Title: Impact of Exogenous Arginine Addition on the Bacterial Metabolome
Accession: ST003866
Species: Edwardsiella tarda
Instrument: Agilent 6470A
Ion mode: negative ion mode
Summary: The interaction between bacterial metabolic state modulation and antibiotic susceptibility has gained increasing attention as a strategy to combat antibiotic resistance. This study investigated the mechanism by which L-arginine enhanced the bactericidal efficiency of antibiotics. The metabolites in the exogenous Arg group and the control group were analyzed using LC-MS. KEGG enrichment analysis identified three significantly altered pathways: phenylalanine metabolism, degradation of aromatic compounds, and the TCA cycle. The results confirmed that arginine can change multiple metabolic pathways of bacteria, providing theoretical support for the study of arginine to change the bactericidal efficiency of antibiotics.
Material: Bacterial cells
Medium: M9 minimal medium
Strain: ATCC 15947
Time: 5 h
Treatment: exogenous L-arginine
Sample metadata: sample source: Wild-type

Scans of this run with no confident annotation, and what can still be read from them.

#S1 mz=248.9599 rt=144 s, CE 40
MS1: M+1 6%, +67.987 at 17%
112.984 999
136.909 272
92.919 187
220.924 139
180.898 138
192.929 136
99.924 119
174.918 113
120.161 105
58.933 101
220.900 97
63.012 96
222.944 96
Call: Reads as inorganic or metal-containing ion.

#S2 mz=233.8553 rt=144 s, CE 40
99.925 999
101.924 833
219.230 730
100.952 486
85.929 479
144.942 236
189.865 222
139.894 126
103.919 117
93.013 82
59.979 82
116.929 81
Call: Reads as inorganic or metal-containing ion. The spectrum may be mixed.

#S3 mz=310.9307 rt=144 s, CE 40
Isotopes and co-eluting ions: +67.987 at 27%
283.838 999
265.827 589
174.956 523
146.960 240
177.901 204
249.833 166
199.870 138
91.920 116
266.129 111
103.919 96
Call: Reads as inorganic or metal-containing ion.

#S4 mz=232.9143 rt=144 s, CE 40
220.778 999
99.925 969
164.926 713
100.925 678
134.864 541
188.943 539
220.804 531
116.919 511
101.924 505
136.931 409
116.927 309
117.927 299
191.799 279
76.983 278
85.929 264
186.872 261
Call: Reads as inorganic or metal-containing ion. The spectrum may be mixed.

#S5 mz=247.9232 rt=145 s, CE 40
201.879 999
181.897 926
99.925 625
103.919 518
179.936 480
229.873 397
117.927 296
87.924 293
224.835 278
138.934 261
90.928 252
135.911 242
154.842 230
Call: Reads as inorganic or metal-containing ion. The spectrum may be mixed.

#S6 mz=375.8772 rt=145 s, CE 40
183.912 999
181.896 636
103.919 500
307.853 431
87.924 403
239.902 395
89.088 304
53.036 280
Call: Reads as inorganic or metal-containing ion. The spectrum may be mixed.

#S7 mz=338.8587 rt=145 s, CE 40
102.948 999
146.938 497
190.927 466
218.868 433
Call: Reads as inorganic or metal-containing ion. The spectrum may be mixed.

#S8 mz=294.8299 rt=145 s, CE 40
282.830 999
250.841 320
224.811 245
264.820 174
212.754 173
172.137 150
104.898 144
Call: Reads as inorganic or metal-containing ion. The spectrum may be mixed.
